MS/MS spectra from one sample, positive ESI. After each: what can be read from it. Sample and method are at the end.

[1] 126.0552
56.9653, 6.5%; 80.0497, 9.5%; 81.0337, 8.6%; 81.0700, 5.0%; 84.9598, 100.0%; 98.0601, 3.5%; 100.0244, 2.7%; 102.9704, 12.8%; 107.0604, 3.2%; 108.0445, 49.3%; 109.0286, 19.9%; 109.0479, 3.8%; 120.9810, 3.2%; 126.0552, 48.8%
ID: Ion C6H8NO2+, likely [M+H]+ of C6H7NO2; structure open. Retention 541 s.

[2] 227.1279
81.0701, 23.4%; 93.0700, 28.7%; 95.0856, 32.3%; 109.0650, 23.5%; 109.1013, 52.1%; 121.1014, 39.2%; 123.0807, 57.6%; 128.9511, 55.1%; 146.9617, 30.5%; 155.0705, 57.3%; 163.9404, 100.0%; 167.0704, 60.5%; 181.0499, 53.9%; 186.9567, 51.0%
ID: Precursor loses C5H8O4 to 95.0856, C6H10O4 to 81.0701. Low-mass fragments fit 155.0705 C8H11O3+, 123.0807 C8H11O+, 121.1014 C9H13+, 109.1013 C8H13+, 109.0650 C7H9O+, 95.0856 C7H11+, 93.0700 C7H9+, 81.0701 C6H9+. Retention 549 s.

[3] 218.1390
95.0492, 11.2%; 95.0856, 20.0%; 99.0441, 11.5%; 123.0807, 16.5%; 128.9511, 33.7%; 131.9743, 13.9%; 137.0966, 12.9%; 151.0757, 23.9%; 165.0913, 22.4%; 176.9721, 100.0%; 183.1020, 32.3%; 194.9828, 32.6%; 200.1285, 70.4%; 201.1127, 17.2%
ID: The ion is C10H20NO4+. Retention 535 s.
Peak assignments: m/z 201.1127 C10H17O4+ (NH3 lost) | m/z 200.1285 C10H18NO3+ (H2O lost) | m/z 183.1020 C10H15O3+ (H2O + NH3 lost) | m/z 165.0913 C10H13O2+ (2 H2O + NH3 lost) | m/z 151.0757 C9H11O2+ (CH9NO2 lost) | m/z 137.0966 C9H13O+ (CH7NO3 lost) | m/z 123.0807 C8H11O+ (C2H9NO3 lost) | m/z 99.0441 C5H7O2+ (C5H13NO2 lost) | m/z 95.0856 C7H11+ (C3H9NO4 lost) | m/z 95.0492 C6H7O+ (C4H13NO3 lost)

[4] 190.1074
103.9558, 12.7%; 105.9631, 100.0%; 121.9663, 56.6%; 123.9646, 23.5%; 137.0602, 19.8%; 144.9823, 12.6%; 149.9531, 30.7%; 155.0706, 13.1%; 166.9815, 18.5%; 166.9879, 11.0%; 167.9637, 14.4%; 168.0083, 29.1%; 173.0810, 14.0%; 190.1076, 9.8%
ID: Ion formula probably C8H16NO4+. Some main peaks are unassigned, so the spectrum may be mixed. Retention 549 s.

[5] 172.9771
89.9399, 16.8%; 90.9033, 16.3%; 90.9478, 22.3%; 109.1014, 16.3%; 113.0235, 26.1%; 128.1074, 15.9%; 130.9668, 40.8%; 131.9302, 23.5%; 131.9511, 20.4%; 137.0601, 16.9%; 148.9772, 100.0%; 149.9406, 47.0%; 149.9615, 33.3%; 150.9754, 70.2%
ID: Reads as inorganic or metal-containing ion. Retention 549 s.

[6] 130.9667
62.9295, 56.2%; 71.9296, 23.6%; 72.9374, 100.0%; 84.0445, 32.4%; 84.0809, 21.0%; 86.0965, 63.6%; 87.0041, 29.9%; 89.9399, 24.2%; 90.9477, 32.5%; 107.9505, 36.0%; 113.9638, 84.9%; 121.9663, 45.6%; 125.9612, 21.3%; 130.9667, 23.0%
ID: Reads as iron adduct ion (FeC2H5NO2+). Retention 534 s.

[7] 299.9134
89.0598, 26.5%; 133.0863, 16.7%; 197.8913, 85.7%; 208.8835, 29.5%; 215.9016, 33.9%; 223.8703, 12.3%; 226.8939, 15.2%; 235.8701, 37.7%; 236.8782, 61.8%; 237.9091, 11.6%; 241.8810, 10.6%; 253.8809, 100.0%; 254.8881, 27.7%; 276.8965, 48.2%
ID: Reads as inorganic or metal-containing ion. Retention 520 s.

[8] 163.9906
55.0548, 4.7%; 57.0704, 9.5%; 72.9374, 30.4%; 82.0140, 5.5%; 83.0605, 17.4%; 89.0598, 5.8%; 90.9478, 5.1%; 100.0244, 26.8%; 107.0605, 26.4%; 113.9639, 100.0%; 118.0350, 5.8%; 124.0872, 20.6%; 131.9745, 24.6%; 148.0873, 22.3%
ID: Reads as iron adduct ion (FeC5H6N3+). Retention 500 s.

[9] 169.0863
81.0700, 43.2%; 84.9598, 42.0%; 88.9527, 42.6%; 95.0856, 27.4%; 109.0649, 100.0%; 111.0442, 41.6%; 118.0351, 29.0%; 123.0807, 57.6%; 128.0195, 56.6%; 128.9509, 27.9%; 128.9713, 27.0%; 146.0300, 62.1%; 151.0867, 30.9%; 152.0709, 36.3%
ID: Ion C9H13O3+, likely [M+H]+ of C9H12O3; structure open. Some main peaks are unassigned, so the spectrum may be mixed. Retention 519 s.

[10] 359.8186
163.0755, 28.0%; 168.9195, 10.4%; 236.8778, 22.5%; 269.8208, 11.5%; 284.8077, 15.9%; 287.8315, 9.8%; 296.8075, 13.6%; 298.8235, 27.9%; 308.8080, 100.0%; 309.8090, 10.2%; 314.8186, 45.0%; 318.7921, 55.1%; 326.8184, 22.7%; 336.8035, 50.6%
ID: Reads as inorganic or metal-containing ion. Retention 502 s.

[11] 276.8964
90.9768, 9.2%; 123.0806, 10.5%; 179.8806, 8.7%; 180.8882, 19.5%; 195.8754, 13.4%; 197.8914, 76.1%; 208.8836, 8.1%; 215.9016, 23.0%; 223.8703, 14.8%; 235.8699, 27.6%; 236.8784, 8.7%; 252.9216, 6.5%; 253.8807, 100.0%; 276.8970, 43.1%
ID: Reads as inorganic or metal-containing ion. Retention 548 s.

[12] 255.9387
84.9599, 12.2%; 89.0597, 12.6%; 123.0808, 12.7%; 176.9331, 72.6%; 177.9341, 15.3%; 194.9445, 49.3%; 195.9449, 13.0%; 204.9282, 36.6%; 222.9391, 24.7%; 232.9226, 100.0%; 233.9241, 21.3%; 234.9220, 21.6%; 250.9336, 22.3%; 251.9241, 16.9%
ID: Reads as inorganic or metal-containing ion. Retention 506 s.

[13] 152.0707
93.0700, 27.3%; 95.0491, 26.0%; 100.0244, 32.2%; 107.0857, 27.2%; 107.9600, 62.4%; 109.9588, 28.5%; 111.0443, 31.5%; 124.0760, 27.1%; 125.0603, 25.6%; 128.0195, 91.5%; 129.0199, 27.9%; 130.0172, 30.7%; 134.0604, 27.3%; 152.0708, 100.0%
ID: The ion is C8H10NO2+. Some main peaks are unassigned, so the spectrum may be mixed. Retention 543 s.

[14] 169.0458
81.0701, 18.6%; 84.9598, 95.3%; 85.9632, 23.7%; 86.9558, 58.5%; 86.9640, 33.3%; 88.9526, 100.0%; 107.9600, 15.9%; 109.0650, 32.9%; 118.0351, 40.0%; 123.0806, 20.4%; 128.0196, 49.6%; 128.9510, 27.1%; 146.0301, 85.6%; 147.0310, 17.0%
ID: Unknown. Retention 509 s.

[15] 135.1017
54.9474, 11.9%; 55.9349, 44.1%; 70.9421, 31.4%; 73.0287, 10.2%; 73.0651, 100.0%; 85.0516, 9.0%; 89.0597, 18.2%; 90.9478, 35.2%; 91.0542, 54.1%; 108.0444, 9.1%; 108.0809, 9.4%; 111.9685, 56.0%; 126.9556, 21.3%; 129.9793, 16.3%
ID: [M+H]+ of C6H14O3, probably 2-(2-Ethoxyethoxy)ethanol, CCOCCOCCO. Retention 521 s.

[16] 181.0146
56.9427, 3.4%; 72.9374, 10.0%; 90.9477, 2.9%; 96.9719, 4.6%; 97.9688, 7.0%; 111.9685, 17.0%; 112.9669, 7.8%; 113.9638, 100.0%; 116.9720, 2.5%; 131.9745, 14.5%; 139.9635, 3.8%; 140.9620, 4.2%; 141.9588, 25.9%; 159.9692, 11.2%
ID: Reads as inorganic or metal-containing ion. Retention 506 s.

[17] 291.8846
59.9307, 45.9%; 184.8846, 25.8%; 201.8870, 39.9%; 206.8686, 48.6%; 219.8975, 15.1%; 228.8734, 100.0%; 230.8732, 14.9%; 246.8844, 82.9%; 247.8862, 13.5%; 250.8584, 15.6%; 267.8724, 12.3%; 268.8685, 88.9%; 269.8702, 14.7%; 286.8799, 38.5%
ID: Reads as inorganic or metal-containing ion. Retention 504 s.

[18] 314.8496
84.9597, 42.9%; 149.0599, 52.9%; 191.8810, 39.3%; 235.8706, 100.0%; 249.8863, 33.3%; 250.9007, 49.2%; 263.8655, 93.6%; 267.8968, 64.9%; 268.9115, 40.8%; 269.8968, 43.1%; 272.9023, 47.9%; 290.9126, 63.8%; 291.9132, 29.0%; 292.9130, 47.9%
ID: Reads as inorganic or metal-containing ion. Retention 503 s.

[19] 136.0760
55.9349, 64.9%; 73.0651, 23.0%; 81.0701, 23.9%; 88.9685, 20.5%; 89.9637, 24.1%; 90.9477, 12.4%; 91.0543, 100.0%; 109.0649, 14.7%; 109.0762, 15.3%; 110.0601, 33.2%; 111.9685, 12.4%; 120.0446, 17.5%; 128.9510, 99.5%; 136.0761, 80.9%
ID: The ion is C8H10NO+. Retention 535 s.

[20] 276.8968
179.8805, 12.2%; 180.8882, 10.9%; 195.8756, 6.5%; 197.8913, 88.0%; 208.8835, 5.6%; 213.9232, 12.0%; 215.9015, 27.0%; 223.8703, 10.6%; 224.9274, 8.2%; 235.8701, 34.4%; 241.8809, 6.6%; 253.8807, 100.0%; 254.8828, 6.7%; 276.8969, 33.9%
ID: Reads as inorganic or metal-containing ion. Retention 527 s.

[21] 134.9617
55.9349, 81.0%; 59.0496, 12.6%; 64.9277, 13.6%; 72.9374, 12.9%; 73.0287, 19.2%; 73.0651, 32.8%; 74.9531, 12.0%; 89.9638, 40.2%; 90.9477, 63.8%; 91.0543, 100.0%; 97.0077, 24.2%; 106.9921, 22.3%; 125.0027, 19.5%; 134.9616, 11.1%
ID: Reads as iron adduct ion (FeCH5NO3+). Retention 548 s.

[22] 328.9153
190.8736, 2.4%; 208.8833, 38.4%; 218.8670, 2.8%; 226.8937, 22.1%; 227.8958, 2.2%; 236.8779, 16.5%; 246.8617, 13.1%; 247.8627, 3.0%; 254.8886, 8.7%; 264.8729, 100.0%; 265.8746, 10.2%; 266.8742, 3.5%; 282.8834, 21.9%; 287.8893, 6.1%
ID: Reads as inorganic or metal-containing ion. Retention 543 s.

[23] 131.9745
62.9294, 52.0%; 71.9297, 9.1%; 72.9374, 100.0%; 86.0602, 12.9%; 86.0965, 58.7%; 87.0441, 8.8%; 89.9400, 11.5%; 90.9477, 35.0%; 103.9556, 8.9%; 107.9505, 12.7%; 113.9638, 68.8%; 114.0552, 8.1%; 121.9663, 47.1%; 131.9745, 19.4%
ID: Reads as iron adduct ion (FeC2H6NO2+). Retention 532 s.

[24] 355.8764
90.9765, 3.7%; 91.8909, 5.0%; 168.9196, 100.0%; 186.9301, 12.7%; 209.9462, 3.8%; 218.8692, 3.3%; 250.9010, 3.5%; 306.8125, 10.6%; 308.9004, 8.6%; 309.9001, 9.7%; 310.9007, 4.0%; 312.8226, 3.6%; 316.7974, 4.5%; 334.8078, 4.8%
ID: Reads as inorganic or metal-containing ion. Retention 502 s.

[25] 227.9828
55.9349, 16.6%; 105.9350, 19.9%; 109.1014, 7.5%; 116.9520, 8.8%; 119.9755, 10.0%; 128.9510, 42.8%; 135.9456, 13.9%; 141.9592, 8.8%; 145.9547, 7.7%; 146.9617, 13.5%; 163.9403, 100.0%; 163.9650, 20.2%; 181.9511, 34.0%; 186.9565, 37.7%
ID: Reads as inorganic or metal-containing ion. Retention 526 s.

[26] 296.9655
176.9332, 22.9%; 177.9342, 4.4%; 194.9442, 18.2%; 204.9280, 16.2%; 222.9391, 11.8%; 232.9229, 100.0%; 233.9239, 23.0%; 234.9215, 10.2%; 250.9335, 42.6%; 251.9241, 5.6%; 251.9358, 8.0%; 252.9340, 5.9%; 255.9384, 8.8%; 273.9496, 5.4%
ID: Reads as inorganic or metal-containing ion. Retention 506 s.

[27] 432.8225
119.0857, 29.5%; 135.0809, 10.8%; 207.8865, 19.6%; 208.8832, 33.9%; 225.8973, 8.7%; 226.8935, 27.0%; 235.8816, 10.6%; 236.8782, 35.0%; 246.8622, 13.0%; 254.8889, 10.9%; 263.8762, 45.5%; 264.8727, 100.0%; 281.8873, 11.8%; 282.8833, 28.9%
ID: Reads as inorganic or metal-containing ion. Retention 502 s.

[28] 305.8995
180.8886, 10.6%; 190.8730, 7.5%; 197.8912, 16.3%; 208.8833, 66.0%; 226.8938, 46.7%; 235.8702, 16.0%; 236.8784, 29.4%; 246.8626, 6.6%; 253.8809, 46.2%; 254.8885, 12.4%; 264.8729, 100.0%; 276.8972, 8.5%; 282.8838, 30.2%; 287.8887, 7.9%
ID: Reads as inorganic or metal-containing ion. Retention 541 s.

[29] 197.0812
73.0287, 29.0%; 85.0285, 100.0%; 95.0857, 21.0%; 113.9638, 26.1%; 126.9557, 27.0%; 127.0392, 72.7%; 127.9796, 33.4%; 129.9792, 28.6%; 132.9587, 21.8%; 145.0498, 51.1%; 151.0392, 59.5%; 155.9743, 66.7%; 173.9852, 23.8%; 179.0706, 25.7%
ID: Precursor loses H2O to 179.0706, C2H6O to 151.0392. Low-mass fragments fit 145.0498 C6H9O4+, 127.0392 C6H7O3+, 95.0857 C7H11+, 85.0285 C4H5O2+, 73.0287 C3H5O2+. Retention 537 s.

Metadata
MS platform: Q Exactive
Study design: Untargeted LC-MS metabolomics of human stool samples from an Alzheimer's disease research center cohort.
Run type: pooled QC
Project: U19 Stanford ADRC Samples
